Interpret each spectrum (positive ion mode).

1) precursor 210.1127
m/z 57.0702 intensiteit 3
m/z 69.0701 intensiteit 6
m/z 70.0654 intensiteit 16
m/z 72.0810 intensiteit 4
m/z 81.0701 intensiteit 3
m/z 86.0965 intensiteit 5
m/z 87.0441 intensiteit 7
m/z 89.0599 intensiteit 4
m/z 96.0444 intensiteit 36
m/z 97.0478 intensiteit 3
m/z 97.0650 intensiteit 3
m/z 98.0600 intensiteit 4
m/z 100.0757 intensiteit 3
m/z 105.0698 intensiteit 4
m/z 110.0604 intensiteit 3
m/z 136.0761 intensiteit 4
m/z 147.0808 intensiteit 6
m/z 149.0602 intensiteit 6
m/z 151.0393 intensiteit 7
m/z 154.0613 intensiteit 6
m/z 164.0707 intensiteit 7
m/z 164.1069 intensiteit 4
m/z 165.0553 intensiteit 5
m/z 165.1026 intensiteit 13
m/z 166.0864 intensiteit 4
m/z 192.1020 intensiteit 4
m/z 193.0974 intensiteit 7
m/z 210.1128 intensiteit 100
Ion C11H16NO3+, likely [M+H]+ of C11H15NO3; structure open. Confidence 0.82. Observed at 99 s.
Peak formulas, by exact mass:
57.0702 C4H9+
69.0701 C5H9+
70.0654 C4H8N+
72.0810 C4H10N+
81.0701 C6H9+
86.0965 C5H12N+
87.0441 C4H7O2+
96.0444 C5H6NO+
97.0650 C6H9O+
98.0600 C5H8NO+
100.0757 C5H10NO+
105.0698 C8H9+
110.0604 C6H8NO+
136.0761 C8H10NO+
147.0808 C10H11O+
149.0602 C9H9O2+
151.0393 C8H7O3+
164.0707 C9H10NO2+
164.1069 C10H14NO+
165.0553 C9H9O3+
166.0864 C9H12NO2+
192.1020 C11H14NO2+
210.1128 precursor

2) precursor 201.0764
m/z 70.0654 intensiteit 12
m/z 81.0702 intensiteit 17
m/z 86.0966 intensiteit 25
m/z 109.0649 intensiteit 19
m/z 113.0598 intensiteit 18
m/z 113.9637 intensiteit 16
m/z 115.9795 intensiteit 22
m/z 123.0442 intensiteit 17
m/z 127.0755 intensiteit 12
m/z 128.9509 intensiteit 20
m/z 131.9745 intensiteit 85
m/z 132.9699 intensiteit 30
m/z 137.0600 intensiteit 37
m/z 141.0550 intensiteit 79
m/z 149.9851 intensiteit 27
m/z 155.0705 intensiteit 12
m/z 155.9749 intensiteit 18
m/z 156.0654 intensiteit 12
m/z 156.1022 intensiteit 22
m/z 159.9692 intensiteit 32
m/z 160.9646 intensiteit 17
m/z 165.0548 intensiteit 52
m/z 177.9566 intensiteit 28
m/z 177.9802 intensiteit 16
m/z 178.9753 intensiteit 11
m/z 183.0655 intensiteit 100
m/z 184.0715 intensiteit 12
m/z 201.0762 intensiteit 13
Losses from the precursor: H2O to 183.0655, 2 H2O to 165.0548, C2H4O2 to 141.0550, CH2O2 + H2O to 137.0600. Low-mass fragments fit 155.0705 C8H11O3+, 141.0550 C7H9O3+, 137.0600 C8H9O2+, 127.0755 C7H11O2+, 123.0442 C7H7O2+, 113.0598 C6H9O2+, 109.0649 C7H9O+, 81.0702 C6H9+, 70.0654 C4H8N+. Observed at 101 s.

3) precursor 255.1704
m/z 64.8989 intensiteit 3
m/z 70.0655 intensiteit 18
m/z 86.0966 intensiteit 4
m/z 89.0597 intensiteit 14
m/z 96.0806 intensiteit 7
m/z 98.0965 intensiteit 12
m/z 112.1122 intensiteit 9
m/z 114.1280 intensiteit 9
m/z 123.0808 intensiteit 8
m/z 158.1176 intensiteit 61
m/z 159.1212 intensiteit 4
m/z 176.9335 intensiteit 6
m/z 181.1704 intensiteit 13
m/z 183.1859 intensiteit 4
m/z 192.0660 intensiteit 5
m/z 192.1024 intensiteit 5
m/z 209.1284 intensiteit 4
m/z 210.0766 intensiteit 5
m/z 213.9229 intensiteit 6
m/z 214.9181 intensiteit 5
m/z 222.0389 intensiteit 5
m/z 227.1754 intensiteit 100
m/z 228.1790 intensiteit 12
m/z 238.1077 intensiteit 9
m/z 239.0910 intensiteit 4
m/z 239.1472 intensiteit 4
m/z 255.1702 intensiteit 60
Ion formula probably C13H23N2O3+. Confidence 0.87. Observed at 103 s.
Peak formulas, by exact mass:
70.0655 C4H8N+
86.0966 C5H12N+
96.0806 C6H10N+
98.0965 C6H12N+
112.1122 C7H14N+
114.1280 C7H16N+
123.0808 C8H11O+
158.1176 C8H16NO2+
181.1704 C11H21N2+
192.1024 C11H14NO2+
209.1284 C11H17N2O2+
227.1754 C12H23N2O2+
255.1702 precursor

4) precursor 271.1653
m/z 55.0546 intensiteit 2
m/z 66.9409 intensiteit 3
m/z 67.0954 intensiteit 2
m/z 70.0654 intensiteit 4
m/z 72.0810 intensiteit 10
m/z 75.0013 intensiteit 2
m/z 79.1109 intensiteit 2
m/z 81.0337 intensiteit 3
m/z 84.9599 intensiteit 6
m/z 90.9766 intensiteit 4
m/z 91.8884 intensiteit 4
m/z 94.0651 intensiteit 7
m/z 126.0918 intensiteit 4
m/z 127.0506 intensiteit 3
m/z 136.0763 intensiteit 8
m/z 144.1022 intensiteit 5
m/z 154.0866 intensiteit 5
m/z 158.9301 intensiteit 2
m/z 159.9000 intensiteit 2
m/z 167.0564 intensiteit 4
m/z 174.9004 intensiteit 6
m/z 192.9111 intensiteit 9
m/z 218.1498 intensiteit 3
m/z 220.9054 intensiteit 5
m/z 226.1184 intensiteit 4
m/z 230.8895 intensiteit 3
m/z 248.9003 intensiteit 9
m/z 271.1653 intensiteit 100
Low-mass fragments fit 154.0866 C8H12NO2+, 144.1022 C7H14NO2+, 136.0763 C8H10NO+, 127.0506 C5H7N2O2+, 126.0918 C7H12NO+, 94.0651 C6H8N+, 81.0337 C5H5O+, 72.0810 C4H10N+, 70.0654 C4H8N+, 55.0546 C4H7+. Commonly read as 136.0763 (tyrosine immonium), 70.0654 (proline immonium), though other structures fit. Observed at 104 s.

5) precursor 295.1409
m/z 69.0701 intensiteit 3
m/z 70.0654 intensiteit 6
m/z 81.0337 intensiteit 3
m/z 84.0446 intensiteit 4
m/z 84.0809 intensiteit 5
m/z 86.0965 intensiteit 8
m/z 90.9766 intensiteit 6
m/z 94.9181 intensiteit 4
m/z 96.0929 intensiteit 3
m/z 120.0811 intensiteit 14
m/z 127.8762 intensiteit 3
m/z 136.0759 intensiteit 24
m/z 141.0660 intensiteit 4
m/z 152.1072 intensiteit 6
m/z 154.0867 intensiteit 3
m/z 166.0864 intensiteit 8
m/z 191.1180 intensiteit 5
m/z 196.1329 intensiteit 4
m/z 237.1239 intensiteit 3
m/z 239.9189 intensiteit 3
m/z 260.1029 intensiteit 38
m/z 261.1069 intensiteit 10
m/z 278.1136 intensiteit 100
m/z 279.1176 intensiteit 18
Ion C13H19N4O4+, likely [M+NH4]+ of C13H15N3O4; structure open. This scan alone may not settle the call. Confidence 0.72. Observed at 106 s.
Peak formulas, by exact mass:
70.0654 C4H8N+
84.0446 C4H6NO+
84.0809 C5H10N+
86.0965 C5H12N+
120.0811 C8H10N+
136.0759 C8H10NO+
141.0660 C6H9N2O2+
152.1072 C9H14NO+
166.0864 C9H12NO2+
191.1180 C11H15N2O+
260.1029 C13H14N3O3+
278.1136 C13H16N3O4+

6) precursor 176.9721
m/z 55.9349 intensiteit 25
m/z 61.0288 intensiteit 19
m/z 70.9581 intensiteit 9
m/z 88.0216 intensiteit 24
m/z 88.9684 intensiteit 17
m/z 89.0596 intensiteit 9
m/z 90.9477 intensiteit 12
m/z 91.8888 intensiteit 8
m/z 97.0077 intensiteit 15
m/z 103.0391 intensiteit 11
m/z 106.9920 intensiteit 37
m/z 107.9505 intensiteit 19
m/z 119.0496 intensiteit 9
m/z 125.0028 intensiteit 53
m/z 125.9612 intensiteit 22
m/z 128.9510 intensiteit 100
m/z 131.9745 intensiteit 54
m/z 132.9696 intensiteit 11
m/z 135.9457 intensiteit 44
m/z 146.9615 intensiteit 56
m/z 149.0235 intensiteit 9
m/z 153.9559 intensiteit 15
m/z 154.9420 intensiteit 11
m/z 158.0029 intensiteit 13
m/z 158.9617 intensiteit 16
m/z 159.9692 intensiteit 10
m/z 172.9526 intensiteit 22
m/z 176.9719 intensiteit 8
Likely inorganic or metal-containing ion. Confidence 0.80. Observed at 106 s.

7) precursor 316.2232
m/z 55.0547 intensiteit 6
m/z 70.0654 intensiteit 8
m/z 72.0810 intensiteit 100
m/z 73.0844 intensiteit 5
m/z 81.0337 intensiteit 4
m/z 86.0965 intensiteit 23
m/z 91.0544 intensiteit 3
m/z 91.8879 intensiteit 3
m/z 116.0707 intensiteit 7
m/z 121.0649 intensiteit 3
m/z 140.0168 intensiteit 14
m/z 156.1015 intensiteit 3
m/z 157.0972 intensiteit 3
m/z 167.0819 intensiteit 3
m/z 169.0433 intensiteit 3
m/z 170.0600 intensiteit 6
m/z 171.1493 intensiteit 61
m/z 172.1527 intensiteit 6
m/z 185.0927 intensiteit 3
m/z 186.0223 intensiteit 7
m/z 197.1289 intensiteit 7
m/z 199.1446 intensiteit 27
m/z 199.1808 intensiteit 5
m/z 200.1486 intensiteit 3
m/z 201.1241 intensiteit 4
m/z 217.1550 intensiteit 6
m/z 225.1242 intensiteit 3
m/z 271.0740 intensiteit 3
Tentatively CC(C)C(N)C(=O)NC(C(=O)NC(C(=O)O)C(C)C)C(C)C or a related isomer (C15H29N3O4, [M+H]+). Likely class: Polypeptides. Confidence 0.69. Observed at 106 s.
Structure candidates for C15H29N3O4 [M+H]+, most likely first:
CC(C)C(N)C(=O)NC(C(=O)NC(C(=O)O)C(C)C)C(C)C: 0.69
not listed: 0.31
Peak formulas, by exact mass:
55.0547 C4H7+
70.0654 C4H8N+
72.0810 C4H10N+
86.0965 C5H12N+
116.0707 C5H10NO2+
170.0600 C11H8NO+
171.1493 C9H19N2O+
197.1289 C10H17N2O2+
199.1446 C10H19N2O2+
199.1808 C11H23N2O+
217.1550 C10H21N2O3+

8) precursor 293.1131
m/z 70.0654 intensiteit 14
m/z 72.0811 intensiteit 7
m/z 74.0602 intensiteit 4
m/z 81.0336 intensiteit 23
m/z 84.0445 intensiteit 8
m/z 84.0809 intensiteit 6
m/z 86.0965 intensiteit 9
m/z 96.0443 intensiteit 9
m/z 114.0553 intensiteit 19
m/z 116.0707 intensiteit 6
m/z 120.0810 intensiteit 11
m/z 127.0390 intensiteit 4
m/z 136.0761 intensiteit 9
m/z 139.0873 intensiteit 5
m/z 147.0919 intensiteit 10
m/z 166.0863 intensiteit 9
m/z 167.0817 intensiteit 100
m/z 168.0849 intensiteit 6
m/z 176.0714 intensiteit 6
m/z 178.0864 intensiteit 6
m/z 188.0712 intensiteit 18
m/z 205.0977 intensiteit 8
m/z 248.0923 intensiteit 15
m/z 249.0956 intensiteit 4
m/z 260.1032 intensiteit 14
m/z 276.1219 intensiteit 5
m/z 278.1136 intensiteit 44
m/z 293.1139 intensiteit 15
Ion formula probably C14H17N2O5+. Confidence 0.51. Observed at 108 s.
Peak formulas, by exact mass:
70.0654 C4H8N+
72.0811 C4H10N+
81.0336 C5H5O+
84.0445 C4H6NO+
84.0809 C5H10N+
86.0965 C5H12N+
96.0443 C5H6NO+
114.0553 C5H8NO2+
116.0707 C5H10NO2+
120.0810 C8H10N+
127.0390 C6H7O3+
136.0761 C8H10NO+
139.0873 C7H11N2O+
147.0919 C9H11N2+
166.0863 C9H12NO2+
167.0817 C8H11N2O2+
176.0714 C10H10NO2+
178.0864 C10H12NO2+
188.0712 C11H10NO2+
205.0977 C11H13N2O2+
248.0923 C13H14NO4+
293.1139 precursor

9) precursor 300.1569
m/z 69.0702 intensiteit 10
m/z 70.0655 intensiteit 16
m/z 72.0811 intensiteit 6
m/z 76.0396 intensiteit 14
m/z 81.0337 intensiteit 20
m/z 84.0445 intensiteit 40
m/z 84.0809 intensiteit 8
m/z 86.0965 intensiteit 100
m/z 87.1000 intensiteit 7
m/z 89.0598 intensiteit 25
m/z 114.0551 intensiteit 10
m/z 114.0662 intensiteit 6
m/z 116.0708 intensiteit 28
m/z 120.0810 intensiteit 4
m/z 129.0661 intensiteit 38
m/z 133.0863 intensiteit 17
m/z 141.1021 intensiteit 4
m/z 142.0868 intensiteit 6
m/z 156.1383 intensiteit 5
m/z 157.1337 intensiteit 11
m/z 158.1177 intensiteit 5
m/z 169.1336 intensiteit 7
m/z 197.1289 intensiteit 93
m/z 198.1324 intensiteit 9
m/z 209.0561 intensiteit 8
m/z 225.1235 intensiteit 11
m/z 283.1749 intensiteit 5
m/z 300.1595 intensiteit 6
Ion C13H22N3O5+, likely [M+H]+ of C13H21N3O5; structure open. Confidence 0.77. Observed at 109 s.
Peak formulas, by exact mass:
69.0702 C5H9+
70.0655 C4H8N+
72.0811 C4H10N+
76.0396 C2H6NO2+
81.0337 C5H5O+
84.0445 C4H6NO+
84.0809 C5H10N+
86.0965 C5H12N+
89.0598 C4H9O2+
114.0551 C5H8NO2+
114.0662 C4H8N3O+
116.0708 C5H10NO2+
120.0810 C8H10N+
129.0661 C5H9N2O2+
133.0863 C6H13O3+
141.1021 C7H13N2O+
142.0868 C7H12NO2+
156.1383 C9H18NO+
157.1337 C8H17N2O+
158.1177 C8H16NO2+
169.1336 C9H17N2O+
197.1289 C10H17N2O2+
225.1235 C11H17N2O3+

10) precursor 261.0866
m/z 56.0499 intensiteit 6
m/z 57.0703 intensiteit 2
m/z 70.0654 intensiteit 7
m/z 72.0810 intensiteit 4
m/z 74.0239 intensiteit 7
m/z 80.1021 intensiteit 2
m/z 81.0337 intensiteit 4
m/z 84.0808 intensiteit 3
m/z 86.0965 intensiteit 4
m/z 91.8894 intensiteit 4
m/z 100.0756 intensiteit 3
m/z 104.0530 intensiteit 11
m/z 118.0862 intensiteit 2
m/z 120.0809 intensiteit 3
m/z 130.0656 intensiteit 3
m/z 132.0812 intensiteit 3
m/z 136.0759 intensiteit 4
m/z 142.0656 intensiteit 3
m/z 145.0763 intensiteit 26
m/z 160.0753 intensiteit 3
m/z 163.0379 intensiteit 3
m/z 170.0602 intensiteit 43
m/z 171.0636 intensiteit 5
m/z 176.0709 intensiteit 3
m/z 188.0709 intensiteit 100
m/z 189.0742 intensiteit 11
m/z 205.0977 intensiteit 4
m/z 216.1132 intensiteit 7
[M+H]+ of C13H12N2O4; best candidate, uncertain: O=C(O)C1Cc2c([nH]c3ccccc23)C(C(=O)O)N1. Confidence 0.70. Observed at 110 s.
Structure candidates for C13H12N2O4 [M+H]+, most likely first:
O=C(O)C1Cc2c([nH]c3ccccc23)C(C(=O)O)N1: 0.70
not listed: 0.30
Peak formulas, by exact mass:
56.0499 C3H6N+
70.0654 C4H8N+
74.0239 C2H4NO2+
145.0763 C9H9N2+
170.0602 C11H8NO+
188.0709 C11H10NO2+

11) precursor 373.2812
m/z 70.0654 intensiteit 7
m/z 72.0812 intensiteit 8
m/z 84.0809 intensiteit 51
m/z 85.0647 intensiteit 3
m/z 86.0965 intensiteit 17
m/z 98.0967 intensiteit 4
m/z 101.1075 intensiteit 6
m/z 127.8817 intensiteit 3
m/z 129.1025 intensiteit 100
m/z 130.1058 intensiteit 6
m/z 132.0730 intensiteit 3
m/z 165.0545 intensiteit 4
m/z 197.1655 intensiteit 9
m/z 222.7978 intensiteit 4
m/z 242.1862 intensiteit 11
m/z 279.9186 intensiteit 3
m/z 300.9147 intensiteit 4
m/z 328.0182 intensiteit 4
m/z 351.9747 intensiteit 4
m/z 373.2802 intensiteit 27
Tentatively Leu-Lys-Leu, CC(C)CC(N)C(=O)NC(CCCCN)C(=O)NC(CC(C)C)C(=O)O or a related isomer (C18H36N4O4, [M+H]+). Likely class: Polypeptides. Confidence 0.52. Observed at 110 s.
Peak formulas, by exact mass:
70.0654 C4H8N+
72.0812 C4H10N+
84.0809 C5H10N+
86.0965 C5H12N+
101.1075 C5H13N2+
129.1025 C6H13N2O+
165.0545 C9H9O3+
197.1655 C11H21N2O+
242.1862 C12H24N3O2+
373.2802 precursor

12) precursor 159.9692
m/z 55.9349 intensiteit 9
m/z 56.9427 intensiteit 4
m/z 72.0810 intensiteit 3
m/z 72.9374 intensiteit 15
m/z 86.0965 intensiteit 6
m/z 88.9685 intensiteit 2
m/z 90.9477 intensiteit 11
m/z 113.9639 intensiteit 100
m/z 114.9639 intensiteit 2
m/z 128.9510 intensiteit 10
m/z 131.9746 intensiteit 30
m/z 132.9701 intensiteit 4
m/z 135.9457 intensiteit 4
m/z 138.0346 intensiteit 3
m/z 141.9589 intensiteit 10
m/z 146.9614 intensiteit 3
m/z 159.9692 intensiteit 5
Likely inorganic or metal-containing ion. Confidence 0.80. Observed at 110 s.

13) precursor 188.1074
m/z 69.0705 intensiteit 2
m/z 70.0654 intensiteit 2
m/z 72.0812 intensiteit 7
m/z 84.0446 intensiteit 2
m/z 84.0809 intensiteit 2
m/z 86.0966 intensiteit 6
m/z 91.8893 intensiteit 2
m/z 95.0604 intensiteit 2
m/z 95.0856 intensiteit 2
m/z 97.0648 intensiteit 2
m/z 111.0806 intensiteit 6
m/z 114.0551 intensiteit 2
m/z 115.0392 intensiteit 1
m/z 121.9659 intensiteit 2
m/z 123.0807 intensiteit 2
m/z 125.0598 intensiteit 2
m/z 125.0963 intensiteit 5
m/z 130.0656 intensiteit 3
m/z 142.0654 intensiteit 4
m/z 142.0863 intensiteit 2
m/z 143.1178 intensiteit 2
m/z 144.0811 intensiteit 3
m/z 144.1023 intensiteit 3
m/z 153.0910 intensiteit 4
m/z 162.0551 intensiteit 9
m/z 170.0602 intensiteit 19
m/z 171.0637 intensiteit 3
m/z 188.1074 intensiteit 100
Ion formula probably C12H14NO+. This scan alone may not settle the call. Observed at 110 s.

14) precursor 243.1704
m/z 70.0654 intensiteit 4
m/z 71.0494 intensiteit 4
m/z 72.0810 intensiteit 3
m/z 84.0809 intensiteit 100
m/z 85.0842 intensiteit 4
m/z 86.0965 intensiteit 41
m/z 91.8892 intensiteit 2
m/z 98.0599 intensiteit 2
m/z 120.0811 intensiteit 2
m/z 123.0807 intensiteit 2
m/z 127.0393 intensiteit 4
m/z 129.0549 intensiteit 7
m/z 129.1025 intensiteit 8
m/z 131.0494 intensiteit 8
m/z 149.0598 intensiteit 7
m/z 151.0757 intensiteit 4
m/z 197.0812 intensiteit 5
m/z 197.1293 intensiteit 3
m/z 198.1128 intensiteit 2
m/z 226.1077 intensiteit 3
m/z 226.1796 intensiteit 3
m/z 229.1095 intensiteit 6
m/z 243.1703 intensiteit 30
Ion C12H23N2O3+, likely [M+H]+ of C12H22N2O3; structure open. Likely class: Carboxylic acids and derivatives. Confidence 0.84. Observed at 110 s.
Peak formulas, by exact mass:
71.0494 C4H7O+
84.0809 C5H10N+
86.0965 C5H12N+
129.0549 C6H9O3+
129.1025 C6H13N2O+
131.0494 C9H7O+
243.1703 precursor

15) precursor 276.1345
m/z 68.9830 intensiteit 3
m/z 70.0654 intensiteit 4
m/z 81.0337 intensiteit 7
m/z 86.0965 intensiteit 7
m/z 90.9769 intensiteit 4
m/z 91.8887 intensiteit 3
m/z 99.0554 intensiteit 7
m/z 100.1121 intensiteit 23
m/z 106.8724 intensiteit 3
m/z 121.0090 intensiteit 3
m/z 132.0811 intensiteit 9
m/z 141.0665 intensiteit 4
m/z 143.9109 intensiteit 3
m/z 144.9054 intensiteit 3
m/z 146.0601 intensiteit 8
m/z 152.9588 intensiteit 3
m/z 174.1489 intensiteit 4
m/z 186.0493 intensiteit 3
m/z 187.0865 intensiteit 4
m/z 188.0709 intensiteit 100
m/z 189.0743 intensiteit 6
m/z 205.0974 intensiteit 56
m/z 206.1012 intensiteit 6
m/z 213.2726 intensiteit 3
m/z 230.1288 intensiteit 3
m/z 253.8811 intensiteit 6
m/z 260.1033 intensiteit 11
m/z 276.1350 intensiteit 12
Likely Alanyl-tryptophan, CC(N)C(=O)NC(Cc1c[nH]c2ccccc12)C(=O)O or a close isomer (C14H17N3O3, [M+H]+). Likely class: Carboxylic acids and derivatives. Confidence 0.71. Observed at 111 s.
Structure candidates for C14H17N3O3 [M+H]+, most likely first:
Alanyl-tryptophan, CC(N)C(=O)NC(Cc1c[nH]c2ccccc12)C(=O)O: 0.71
not listed: 0.29
Peak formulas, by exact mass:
70.0654 C4H8N+
81.0337 C5H5O+
86.0965 C5H12N+
99.0554 C4H7N2O+
100.1121 C6H14N+
132.0811 C9H10N+
146.0601 C9H8NO+
188.0709 C11H10NO2+
205.0974 C11H13N2O2+
260.1033 C13H14N3O3+
276.1350 precursor

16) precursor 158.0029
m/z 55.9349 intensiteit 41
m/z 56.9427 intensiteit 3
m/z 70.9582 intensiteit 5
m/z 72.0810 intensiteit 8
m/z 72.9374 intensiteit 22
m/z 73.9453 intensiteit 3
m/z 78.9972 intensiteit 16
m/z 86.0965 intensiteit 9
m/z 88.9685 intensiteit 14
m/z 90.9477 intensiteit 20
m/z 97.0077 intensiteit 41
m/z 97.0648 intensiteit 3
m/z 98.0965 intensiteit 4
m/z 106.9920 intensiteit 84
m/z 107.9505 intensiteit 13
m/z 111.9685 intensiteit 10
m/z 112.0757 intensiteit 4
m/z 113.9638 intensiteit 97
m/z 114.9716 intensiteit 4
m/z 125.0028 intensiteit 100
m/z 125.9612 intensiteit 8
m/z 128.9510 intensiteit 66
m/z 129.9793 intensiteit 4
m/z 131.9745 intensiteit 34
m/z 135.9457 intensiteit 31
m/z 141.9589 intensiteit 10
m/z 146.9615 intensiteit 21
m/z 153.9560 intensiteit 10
Likely inorganic or metal-containing ion. This scan alone may not settle the call. Confidence 0.78. Observed at 112 s.

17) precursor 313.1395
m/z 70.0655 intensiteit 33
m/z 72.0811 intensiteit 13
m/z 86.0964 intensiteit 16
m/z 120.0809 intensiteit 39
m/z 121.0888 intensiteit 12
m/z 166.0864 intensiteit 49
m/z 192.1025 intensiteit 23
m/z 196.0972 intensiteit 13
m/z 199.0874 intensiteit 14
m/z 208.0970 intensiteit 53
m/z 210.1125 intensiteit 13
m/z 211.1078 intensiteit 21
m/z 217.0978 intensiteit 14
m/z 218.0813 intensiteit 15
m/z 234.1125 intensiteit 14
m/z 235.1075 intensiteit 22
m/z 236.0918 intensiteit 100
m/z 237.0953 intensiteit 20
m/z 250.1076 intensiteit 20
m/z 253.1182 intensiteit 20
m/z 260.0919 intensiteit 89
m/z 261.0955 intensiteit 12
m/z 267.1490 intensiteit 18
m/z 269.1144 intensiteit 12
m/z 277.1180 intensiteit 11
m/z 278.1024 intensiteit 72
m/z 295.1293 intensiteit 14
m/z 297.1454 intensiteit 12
Ion C14H21N2O6+, likely [M+H]+ of C14H20N2O6; structure open. This scan alone may not settle the call. Confidence 0.79. Observed at 113 s.
Peak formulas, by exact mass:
70.0655 C4H8N+
72.0811 C4H10N+
86.0964 C5H12N+
120.0809 C8H10N+
121.0888 C8H11N+•
166.0864 C9H12NO2+
192.1025 C11H14NO2+
196.0972 C10H14NO3+
199.0874 C12H11N2O+
208.0970 C11H14NO3+
210.1125 C11H16NO3+
211.1078 C10H15N2O3+
217.0978 C12H13N2O2+
218.0813 C12H12NO3+
234.1125 C13H16NO3+
235.1075 C12H15N2O3+
236.0918 C12H14NO4+
250.1076 C13H16NO4+
253.1182 C12H17N2O4+
260.0919 C14H14NO4+
269.1144 C12H17N2O5+
277.1180 C14H17N2O4+
278.1024 C14H16NO5+
295.1293 C14H19N2O5+

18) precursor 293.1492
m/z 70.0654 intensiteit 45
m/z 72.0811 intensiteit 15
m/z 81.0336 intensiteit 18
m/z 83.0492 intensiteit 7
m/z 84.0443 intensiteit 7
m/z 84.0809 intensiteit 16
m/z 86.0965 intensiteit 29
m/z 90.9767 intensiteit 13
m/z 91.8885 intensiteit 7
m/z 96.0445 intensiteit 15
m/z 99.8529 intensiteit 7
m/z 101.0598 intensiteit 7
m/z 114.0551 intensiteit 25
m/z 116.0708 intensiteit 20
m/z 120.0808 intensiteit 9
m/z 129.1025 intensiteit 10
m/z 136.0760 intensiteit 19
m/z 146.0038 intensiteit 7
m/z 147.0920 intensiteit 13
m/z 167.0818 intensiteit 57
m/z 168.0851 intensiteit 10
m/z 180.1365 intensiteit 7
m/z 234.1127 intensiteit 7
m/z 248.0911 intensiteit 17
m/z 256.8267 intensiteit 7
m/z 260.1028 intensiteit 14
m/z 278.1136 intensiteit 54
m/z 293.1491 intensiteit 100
Ion formula probably C15H21N2O4+. Confidence 0.81. Observed at 113 s.
Peak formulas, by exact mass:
70.0654 C4H8N+
72.0811 C4H10N+
81.0336 C5H5O+
83.0492 C5H7O+
84.0443 C4H6NO+
84.0809 C5H10N+
86.0965 C5H12N+
96.0445 C5H6NO+
101.0598 C5H9O2+
114.0551 C5H8NO2+
116.0708 C5H10NO2+
120.0808 C8H10N+
129.1025 C6H13N2O+
136.0760 C8H10NO+
147.0920 C9H11N2+
167.0818 C8H11N2O2+
234.1127 C13H16NO3+
248.0911 C13H14NO4+
293.1491 precursor

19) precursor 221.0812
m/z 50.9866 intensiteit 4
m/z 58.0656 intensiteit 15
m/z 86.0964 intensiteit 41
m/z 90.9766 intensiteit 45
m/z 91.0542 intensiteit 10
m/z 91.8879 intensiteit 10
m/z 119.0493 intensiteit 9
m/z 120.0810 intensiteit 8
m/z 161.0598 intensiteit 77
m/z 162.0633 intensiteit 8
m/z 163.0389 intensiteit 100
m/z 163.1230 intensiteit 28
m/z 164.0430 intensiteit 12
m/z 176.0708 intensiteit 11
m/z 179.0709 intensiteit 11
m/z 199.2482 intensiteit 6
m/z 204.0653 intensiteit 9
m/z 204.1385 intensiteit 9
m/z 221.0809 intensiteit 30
Losses from the precursor: C2H2O to 179.0709, C2H4O2 to 161.0598. Low-mass fragments fit 91.0542 C7H7+, 86.0964 C5H12N+, 58.0656 C3H8N+. Commonly read as 86.0964 (leucine or isoleucine immonium), though other structures fit. Observed at 113 s.

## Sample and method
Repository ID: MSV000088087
